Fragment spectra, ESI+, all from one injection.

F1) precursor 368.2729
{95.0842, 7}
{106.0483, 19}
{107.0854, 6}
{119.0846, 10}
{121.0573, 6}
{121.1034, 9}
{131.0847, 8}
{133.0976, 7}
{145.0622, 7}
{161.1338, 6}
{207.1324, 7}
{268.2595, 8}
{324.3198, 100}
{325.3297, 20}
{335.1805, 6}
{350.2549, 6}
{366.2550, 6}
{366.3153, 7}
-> Low-mass fragments fit 131.0847 C10H11+, 119.0846 C9H11+, 107.0854 C8H11+. Retention time: 414 s.

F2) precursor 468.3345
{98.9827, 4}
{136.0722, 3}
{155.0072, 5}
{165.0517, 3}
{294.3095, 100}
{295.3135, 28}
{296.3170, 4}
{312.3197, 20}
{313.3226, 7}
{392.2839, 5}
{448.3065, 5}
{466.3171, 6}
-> Tentative composition C23H49NO6P+. The selected precursor is its M+2 isotope peak. Retention time: 433 s.

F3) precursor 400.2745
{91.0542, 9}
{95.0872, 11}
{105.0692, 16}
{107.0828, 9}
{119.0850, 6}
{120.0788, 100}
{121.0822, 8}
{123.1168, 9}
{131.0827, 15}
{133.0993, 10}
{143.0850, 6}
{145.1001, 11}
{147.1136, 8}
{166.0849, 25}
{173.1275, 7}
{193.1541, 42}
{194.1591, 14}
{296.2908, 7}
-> Low-mass fragments fit 145.1001 C11H13+, 143.0850 C11H11+, 123.1168 C9H15+, 119.0850 C9H11+, 105.0692 C8H9+, 91.0542 C7H7+. Retention time: 443 s.

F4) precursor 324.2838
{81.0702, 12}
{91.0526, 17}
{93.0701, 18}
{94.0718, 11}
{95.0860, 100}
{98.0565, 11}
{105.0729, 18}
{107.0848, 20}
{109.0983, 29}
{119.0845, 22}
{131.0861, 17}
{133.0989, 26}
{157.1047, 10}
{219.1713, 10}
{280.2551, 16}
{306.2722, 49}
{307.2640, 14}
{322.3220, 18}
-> Precursor loses H2O to 306.2722. Low-mass fragments fit 119.0845 C9H11+, 107.0848 C8H11+, 95.0860 C7H11+, 93.0701 C7H9+, 81.0702 C6H9+. Retention time: 428 s.

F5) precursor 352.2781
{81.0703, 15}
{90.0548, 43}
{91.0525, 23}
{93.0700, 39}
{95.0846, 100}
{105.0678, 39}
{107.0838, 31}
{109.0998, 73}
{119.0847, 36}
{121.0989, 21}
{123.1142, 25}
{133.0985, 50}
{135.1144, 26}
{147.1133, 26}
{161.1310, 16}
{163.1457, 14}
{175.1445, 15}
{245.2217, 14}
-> Low-mass fragments fit 119.0847 C9H11+, 95.0846 C7H11+, 93.0700 C7H9+, 90.0548 C3H8NO2+, 81.0703 C6H9+. Retention time: 440 s.

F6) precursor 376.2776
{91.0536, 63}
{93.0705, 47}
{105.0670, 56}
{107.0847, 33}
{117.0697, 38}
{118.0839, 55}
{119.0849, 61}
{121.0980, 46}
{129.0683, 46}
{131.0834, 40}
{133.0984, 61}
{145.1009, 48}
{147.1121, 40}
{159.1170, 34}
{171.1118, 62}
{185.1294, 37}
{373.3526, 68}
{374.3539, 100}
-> Low-mass fragments fit 159.1170 C12H15+, 147.1121 C6H15N2O2+, 145.1009 C11H13+, 119.0849 C9H11+, 117.0697 C9H9+, 107.0847 C8H11+, 93.0705 C7H9+, 91.0536 C7H7+. Possible markers: 91.0536 (benzyl or tropylium). Retention time: 442 s.

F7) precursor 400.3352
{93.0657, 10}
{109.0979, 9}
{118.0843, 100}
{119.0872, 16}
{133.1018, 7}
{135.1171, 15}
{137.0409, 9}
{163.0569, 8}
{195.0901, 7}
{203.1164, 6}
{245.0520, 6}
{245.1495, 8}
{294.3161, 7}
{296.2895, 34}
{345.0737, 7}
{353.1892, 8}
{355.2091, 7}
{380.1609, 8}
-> Low-mass fragments fit 135.1171 C10H15+, 133.1018 C10H13+. Retention time: 419 s.

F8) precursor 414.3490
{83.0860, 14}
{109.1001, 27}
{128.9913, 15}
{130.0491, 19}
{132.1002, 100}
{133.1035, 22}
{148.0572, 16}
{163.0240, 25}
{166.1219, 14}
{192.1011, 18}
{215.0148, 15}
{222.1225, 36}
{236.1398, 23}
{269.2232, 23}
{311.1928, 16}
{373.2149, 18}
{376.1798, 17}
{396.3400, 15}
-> Low-mass fragments fit 130.0491 C5H8NO3+, 83.0860 C6H11+. Retention time: 433 s.

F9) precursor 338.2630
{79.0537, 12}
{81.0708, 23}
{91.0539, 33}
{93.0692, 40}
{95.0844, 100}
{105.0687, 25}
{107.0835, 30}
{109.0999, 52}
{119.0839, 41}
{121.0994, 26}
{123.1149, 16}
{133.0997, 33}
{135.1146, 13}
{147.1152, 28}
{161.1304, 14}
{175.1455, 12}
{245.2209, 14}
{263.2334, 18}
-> Low-mass fragments fit 93.0692 C7H9+, 91.0539 C7H7+, 79.0537 C6H7+. Possible markers: 91.0539 (benzyl or tropylium). Retention time: 429 s.

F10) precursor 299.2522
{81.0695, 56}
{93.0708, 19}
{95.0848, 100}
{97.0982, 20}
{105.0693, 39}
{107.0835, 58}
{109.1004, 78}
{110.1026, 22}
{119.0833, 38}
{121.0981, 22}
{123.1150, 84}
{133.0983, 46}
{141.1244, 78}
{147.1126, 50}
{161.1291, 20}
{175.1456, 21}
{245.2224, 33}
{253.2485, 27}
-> Low-mass fragments fit 109.1004 C8H13+, 95.0848 C7H11+, 81.0695 C6H9+. Retention time: 435 s.

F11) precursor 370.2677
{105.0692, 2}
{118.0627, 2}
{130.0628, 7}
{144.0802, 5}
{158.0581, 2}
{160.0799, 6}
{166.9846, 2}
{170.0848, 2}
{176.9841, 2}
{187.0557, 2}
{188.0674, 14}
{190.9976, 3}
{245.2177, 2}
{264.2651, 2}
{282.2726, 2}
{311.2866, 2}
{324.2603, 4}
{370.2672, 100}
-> Low-mass fragments fit 144.0802 C10H10N+, 105.0692 C8H9+. Retention time: 451 s.

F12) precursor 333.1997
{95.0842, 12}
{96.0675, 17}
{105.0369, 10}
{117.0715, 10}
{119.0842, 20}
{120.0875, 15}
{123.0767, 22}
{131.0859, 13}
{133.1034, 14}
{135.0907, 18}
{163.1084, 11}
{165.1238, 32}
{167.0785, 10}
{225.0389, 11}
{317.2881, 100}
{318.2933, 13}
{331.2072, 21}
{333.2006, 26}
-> Low-mass fragments fit 135.0907 C8H11N2+, 131.0859 C10H11+. Retention time: 380 s.

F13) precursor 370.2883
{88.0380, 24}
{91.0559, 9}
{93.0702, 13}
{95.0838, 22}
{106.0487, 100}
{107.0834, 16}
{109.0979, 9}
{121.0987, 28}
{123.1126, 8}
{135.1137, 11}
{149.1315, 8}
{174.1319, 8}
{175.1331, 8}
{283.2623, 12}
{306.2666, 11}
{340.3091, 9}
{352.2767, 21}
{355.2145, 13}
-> Precursor loses H2O to 352.2767. Low-mass fragments fit 149.1315 C11H17+, 93.0702 C7H9+. Retention time: 437 s.

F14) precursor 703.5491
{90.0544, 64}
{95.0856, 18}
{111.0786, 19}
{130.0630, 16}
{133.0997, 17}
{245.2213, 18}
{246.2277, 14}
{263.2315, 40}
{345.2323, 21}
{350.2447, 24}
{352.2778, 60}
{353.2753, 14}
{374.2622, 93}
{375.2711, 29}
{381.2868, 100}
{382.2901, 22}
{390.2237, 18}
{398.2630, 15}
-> Possibly a dimer of the ion at 352.2778. Low-mass fragments fit 95.0856 C7H11+, 90.0544 C3H8NO2+. Retention time: 441 s.

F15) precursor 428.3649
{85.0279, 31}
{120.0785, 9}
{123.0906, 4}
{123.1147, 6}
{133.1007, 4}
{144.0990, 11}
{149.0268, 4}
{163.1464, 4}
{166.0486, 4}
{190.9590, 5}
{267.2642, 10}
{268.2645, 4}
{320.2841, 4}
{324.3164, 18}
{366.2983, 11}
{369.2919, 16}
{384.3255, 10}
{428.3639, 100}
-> Precursor loses C3H9N to 369.2919. Low-mass fragments fit 133.1007 C10H13+, 85.0279 C4H5O2+. Retention time: 433 s.

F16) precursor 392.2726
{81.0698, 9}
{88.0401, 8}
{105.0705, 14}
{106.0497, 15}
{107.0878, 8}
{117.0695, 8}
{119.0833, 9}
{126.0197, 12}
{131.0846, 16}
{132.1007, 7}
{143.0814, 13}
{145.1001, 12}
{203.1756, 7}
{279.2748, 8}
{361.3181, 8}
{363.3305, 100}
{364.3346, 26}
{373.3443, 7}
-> Low-mass fragments fit 145.1001 C11H13+, 143.0814 C6H11N2O2+, 131.0846 C10H11+, 117.0695 C9H9+, 106.0497 C3H8NO3+, 105.0705 C8H9+, 81.0698 C6H9+. Retention time: 414 s.

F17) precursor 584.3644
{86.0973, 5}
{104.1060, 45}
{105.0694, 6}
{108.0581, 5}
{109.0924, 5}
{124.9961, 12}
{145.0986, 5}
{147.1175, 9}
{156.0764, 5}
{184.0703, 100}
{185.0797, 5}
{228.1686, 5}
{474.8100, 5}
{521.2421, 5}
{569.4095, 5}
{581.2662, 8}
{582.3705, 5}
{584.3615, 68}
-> Low-mass fragments fit 105.0694 C8H9+, 104.1060 C5H14NO+. Possible markers: 104.1060 (choline). Retention time: 377 s.

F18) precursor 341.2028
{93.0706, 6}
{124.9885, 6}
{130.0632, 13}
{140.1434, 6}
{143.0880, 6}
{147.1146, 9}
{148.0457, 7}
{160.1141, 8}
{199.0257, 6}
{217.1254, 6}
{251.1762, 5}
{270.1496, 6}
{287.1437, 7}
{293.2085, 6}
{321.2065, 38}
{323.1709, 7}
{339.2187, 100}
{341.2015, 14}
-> Low-mass fragments fit 140.1434 C9H18N+, 93.0706 C7H9+. Retention time: 424 s.

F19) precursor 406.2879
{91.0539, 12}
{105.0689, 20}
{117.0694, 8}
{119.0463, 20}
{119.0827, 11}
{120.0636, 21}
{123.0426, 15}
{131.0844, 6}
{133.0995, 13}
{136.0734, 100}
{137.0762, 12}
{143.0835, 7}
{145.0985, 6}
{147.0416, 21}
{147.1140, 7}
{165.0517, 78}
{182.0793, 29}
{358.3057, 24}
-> Low-mass fragments fit 117.0694 C9H9+, 105.0689 C8H9+, 91.0539 C7H7+. Retention time: 424 s.

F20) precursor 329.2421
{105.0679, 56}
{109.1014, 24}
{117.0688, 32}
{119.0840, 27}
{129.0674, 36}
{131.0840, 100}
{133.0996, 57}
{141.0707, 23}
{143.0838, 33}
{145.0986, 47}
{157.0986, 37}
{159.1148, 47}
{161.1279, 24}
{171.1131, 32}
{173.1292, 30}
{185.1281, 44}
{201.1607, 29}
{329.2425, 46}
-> Low-mass fragments fit 117.0688 C9H9+, 109.1014 C8H13+. Retention time: 409 s.

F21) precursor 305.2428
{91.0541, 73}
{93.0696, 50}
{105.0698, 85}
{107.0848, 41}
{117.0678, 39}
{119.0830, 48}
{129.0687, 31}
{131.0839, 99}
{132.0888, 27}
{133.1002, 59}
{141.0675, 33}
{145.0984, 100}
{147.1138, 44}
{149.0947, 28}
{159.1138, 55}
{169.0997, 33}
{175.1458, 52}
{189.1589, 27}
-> Low-mass fragments fit 105.0698 C8H9+, 93.0696 C7H9+, 91.0541 C7H7+. Possible markers: 91.0541 (benzyl or tropylium). Retention time: 411 s.

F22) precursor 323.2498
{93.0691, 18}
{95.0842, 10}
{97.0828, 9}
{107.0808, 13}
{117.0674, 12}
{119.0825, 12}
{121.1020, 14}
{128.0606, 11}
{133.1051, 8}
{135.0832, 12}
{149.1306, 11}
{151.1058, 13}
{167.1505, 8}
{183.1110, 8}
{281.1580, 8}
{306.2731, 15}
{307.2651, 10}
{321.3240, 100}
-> Low-mass fragments fit 107.0808 C3H11N2O2+, 93.0691 C7H9+. Retention time: 427 s.

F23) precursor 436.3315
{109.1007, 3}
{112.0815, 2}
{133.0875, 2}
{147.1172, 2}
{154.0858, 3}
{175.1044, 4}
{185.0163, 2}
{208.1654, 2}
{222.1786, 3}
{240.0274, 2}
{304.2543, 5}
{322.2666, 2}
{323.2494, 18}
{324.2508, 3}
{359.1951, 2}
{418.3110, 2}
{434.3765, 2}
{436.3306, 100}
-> Low-mass fragments fit 147.1172 C11H15+, 109.1007 C8H13+. Retention time: 432 s.

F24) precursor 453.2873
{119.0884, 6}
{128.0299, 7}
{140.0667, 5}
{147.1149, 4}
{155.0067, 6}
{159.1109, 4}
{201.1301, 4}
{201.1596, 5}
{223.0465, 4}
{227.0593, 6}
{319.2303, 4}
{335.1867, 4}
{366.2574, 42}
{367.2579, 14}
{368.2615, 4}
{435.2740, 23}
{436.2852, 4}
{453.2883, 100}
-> No confident match or formula. Retention time: 391 s.

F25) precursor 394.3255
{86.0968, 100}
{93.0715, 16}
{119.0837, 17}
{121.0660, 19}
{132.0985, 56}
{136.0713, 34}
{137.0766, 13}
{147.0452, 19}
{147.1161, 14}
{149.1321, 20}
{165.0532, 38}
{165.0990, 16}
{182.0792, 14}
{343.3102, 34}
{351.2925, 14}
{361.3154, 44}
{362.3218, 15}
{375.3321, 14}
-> Low-mass fragments fit 149.1321 C11H17+, 147.1161 C11H15+, 86.0968 C5H12N+. Possible markers: 86.0968 (leucine or isoleucine immonium). Retention time: 410 s.

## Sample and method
Source: Mus musculus
Acquired on: impact
Run details: method: C18 RP-UHPLC, Bruker Maxis Impact, positive ESI; health: healthy; extract: methanol-water (1:1); material: caecum tissue
Title: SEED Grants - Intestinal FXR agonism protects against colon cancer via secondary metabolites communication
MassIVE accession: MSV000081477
